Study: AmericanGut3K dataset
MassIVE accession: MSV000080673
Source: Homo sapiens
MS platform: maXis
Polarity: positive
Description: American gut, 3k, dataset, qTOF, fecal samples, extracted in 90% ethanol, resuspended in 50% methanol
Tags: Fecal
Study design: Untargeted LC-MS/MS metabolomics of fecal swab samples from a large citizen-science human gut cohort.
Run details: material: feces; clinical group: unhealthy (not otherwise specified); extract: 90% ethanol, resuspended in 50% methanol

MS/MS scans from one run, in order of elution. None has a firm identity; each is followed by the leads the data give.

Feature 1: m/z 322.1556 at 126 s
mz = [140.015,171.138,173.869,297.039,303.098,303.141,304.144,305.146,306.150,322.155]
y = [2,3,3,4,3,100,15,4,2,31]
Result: Tentative composition C19H20N3O2+. This scan alone may not settle the call.

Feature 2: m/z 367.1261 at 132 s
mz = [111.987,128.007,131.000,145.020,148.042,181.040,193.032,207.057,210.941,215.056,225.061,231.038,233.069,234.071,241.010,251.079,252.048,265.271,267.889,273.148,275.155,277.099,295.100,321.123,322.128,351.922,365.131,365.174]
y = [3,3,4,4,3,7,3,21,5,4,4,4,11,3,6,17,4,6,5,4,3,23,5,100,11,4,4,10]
ion = ["","","","","","","","","","","","","C12H11NO4+•","","","C12H13NO5+•","","","","","","","","C19H17N2O3+ (CH2O2 lost)","","","",""]
Result: Tentative composition C20H19N2O5+. This scan alone may not settle the call. Confidence 0.85.

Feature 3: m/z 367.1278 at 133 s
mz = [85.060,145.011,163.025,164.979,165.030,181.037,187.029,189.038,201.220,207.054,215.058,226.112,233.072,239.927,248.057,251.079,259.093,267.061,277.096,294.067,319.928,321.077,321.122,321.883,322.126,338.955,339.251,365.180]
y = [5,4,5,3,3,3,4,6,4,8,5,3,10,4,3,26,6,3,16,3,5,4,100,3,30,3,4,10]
ion = ["","","","","","","","","","C13H7N2O+","","","","","","C12H13NO5+•","","","C17H13N2O2+ (C3H6O3 lost)","","","C19H13O5+ (CH6N2 lost)","C19H17N2O3+ (CH2O2 lost)","","","","",""]
Result: C20H19N2O5+; most likely C20H18N2O5 as [M+H]+. No structure assigned. This scan alone may not settle the call. Confidence 0.76.

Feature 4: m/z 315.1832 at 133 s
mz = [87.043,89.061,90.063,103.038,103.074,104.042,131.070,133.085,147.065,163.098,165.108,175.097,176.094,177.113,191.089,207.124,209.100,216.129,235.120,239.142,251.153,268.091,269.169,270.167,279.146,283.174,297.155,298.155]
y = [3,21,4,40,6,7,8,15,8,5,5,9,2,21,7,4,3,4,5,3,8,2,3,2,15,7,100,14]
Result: Reads as magnesium adduct ion (MgC15H31O3S+). Confidence 0.50.

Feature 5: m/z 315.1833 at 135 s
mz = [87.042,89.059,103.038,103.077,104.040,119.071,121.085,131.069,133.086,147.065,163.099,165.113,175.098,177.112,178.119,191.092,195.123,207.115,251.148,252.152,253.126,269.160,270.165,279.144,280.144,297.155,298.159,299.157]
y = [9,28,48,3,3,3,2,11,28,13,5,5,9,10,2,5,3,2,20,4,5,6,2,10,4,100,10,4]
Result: Reads as magnesium adduct ion (MgC15H31O3S+). Confidence 0.50.

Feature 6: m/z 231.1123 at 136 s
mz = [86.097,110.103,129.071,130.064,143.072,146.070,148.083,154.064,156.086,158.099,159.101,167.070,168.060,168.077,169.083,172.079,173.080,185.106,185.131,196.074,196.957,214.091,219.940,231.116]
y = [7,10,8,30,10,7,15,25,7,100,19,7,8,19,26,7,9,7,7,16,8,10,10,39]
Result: C13H15N2O2+; most likely C13H14N2O2 as [M+H]+. No structure assigned. Some main peaks are unassigned, so the spectrum may be mixed.

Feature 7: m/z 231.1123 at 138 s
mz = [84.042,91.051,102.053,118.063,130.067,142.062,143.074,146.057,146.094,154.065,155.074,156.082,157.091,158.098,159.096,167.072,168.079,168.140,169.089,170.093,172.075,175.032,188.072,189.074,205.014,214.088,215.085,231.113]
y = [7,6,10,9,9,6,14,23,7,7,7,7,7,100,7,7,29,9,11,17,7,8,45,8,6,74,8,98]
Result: The ion is C13H15N2O2+. This scan alone may not settle the call.

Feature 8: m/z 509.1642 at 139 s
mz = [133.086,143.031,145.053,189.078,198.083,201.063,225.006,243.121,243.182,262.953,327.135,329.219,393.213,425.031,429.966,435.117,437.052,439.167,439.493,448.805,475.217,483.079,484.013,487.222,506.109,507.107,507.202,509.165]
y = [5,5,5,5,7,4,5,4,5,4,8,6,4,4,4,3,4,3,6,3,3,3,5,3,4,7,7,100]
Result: Tentative composition C22H30NaO12+. This scan alone may not settle the call.

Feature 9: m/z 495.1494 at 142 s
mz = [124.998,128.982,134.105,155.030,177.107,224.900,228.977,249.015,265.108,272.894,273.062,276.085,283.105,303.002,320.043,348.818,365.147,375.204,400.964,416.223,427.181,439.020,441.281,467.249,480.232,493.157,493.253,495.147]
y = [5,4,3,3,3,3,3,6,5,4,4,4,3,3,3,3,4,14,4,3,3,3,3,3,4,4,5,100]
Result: Not annotated.

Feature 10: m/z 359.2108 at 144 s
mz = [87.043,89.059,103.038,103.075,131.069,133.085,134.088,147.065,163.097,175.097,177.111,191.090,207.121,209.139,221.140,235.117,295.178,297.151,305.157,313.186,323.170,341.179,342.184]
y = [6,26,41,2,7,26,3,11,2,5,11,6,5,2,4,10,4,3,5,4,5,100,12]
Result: Reads as magnesium adduct ion (MgC17H35O4S+). Confidence 0.81.

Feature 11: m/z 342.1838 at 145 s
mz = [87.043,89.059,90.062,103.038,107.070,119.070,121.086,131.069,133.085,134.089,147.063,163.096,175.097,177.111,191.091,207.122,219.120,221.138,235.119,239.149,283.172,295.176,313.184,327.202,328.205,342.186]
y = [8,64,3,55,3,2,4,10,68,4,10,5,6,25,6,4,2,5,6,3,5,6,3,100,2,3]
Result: Reads as magnesium adduct ion (MgC18H28N3S+). Confidence 0.64.

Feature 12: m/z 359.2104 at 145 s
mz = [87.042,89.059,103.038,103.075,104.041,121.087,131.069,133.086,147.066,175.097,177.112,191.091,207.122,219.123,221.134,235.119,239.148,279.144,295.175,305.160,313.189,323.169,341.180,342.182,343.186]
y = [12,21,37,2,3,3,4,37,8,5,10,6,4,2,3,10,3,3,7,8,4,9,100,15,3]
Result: Reads as magnesium adduct ion (MgC17H35O4S+). Confidence 0.81.

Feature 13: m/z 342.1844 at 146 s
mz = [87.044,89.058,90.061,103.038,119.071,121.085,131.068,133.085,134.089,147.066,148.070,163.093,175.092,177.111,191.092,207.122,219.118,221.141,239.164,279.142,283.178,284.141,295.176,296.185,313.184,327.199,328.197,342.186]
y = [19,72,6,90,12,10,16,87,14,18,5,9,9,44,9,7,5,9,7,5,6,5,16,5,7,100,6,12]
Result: Reads as magnesium adduct ion (MgC18H28N3S+). Confidence 0.64.

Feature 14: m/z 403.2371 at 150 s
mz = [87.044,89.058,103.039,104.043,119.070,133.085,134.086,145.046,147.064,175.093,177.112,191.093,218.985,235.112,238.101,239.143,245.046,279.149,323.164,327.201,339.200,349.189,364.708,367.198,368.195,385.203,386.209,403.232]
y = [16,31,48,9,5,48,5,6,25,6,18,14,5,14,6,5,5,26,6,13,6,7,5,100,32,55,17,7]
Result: Reads as magnesium adduct ion (MgC14H36N4O6Na+). This scan alone may not settle the call. Confidence 0.70.

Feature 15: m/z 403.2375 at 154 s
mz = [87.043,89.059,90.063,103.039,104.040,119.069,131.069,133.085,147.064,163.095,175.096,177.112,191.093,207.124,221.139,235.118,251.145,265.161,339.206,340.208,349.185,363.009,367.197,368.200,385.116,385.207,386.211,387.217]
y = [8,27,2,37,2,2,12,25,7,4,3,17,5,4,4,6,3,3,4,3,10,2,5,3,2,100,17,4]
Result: Reads as magnesium adduct ion (MgC14H36N4O6Na+). Confidence 0.73.
